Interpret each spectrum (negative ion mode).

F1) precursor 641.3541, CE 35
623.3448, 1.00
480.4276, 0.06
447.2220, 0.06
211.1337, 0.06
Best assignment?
Ion formula probably C33H53O12-. Retention 76.6 min.
Annotated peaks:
  211.1337: C12H19O3-
  447.2220: C21H35O10-
  623.3448: C33H51O11- (H2O lost)

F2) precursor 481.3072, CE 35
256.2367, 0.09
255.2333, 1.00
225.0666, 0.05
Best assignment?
Formula candidates: C29H41N2O4-, score 0.72. Top candidate: [M-H]- of C29H42N2O4. Under C29H41N2O4-: fragment formulas: 255.2333 C16H31O2-, 225.0666 C13H9N2O2-. Retention 87.3 min.

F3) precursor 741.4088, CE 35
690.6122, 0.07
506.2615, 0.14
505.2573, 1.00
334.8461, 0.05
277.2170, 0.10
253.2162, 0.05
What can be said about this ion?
Formula candidates: C37H62N2O11P-, score 0.09. Retention 84.8 min.

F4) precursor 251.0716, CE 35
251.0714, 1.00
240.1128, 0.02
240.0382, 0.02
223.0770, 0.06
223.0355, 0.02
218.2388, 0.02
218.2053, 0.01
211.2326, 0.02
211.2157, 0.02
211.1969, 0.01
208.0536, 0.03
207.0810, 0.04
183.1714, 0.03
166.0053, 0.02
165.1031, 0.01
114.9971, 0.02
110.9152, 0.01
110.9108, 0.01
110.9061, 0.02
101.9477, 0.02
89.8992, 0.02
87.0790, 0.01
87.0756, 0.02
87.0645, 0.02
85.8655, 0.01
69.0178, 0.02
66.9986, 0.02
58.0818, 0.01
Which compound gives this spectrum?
C16H11O3-; most likely C16H12O3 as [M-H]-. No structure assigned. Retention 78.8 min.

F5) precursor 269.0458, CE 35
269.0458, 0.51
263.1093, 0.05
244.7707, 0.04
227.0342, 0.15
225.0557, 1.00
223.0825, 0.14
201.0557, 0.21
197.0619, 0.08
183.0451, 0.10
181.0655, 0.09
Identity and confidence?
Ion formula probably C15H9O5-. May be an in-source fragment. Retention 77.4 min.
Annotated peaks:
  181.0655: C13H9O- (C2O4 lost)
  183.0451: C12H7O2- (C3H2O3 lost)
  225.0557: C14H9O3- (CO2 lost)
  227.0342: C13H7O4- (C2H2O lost)
  269.0458: C15H9O5- (precursor)

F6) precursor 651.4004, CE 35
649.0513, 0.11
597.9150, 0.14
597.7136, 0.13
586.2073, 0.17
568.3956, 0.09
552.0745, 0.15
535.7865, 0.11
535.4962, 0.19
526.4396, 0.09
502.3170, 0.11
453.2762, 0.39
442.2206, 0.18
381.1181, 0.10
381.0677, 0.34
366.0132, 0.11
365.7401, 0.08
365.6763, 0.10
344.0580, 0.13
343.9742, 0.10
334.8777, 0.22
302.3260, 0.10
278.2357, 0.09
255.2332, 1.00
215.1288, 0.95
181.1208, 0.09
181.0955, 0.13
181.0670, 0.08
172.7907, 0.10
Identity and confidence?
Formula candidates: C38H55N2O7-, score 0.15. Retention 96.7 min.

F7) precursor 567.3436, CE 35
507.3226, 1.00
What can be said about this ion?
Formula candidates: C33H47N2O6-, score 0.40. Precursor loses C2H4O2 to 507.3226. Retention 89.5 min.

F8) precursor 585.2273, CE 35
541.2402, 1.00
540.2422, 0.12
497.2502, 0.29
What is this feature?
[M-H]- of C38H34O6; best candidate, uncertain: Cc1cc(-c2cc(C)c(-c3cc(C)c(-c4ccc(C(=O)O)c(O)c4)cc3C)cc2C)c(C)cc1-c1ccc(C(=O)O)c(O)c1. Retention 71.3 min.
Annotated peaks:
  497.2502: C36H33O2- (C2O4 lost)
  541.2402: C37H33O4- (CO2 lost)
Structure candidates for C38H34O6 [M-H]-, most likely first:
  Cc1cc(-c2cc(C)c(-c3cc(C)c(-c4ccc(C(=O)O)c(O)c4)cc3C)cc2C)c(C)cc1-c1ccc(C(=O)O)c(O)c1: 60%
  not listed: 40%

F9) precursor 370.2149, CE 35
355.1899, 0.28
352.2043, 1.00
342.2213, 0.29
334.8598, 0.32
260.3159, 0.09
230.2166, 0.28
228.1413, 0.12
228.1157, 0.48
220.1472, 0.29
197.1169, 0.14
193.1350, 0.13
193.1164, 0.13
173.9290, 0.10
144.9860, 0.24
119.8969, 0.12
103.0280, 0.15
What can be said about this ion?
Precursor loses H2O to 352.2043, CO to 342.2213. Retention 83.6 min.

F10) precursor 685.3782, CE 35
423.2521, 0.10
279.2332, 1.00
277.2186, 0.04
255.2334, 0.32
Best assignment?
Formula candidates: C29H58N4O12P-, score 0.16. The spectrum may be mixed. Retention 92.3 min.

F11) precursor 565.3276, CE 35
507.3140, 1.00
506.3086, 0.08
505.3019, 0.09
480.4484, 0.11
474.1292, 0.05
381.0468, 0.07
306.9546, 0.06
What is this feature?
Formula candidates: C33H45N2O6-, score 0.15. Retention 80.7 min.

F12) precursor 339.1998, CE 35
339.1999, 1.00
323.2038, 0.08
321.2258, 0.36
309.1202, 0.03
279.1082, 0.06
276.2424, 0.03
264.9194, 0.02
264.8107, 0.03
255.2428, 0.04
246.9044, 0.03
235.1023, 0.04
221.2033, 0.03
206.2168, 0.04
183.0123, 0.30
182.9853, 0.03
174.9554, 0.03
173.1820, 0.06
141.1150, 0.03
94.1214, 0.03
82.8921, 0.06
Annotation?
Ion formula probably C19H31O3S-. A better scan would help confirm this. Retention 82.7 min.

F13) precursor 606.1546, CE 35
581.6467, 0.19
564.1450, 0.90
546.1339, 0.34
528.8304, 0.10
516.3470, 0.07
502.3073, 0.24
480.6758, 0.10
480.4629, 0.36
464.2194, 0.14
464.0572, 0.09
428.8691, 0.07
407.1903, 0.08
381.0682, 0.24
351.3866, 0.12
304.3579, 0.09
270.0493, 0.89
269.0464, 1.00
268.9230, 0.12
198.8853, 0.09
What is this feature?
The ion is C28H29O15-. What was isolated is the M+1 isotope of that ion. Retention 73.1 min.

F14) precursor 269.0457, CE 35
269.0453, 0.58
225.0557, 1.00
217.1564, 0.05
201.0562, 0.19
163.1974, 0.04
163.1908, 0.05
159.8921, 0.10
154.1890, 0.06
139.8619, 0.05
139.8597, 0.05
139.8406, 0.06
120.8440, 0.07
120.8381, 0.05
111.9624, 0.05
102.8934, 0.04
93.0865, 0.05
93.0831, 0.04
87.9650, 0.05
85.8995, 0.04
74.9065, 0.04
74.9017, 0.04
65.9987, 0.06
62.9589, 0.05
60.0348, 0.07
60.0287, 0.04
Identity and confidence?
C15H9O5-; most likely C15H10O5 as [M-H]-. No structure assigned. Retention 89.3 min.
Annotated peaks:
  225.0557: C14H9O3- (CO2 lost)
  269.0453: C15H9O5- (precursor)
Structure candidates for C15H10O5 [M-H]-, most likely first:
  Rheinanthrone, O=C(O)c1cc(O)c2c(c1)Cc1cccc(O)c1C2=O: 29%
  3,5,7-trihydroxy-2-(4-hydroxyphenyl)inden-1-one, O=C1C(c2ccc(O)cc2)=C(O)c2cc(O)cc(O)c21: 6%
  Thunberginol F, O=C1OC(=Cc2ccc(O)c(O)c2)c2cccc(O)c21: 3%
  not listed: 62%

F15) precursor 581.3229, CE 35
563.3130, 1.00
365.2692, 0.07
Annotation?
Formula candidates: C33H45N2O7-, score 0.79. Top candidate: [M-H]- of C33H46N2O7. Under C33H45N2O7-: fragments: 563.3130 C33H43N2O6-, 365.2692 C22H37O4-. Precursor loses H2O to 563.3130. Retention 88.0 min.

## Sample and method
Listed for the study as a whole: Petroselinum crispum, blank sample
Mass spectrometer: LTQ-FT (Thermo Fisher Scientific)
Sample: tissue: shoot; treatment: greenhouse grown, 15N labeled; organism: Petroselinum crispum; cultivar: Paramount
Project: LC-MS analysis of parsley
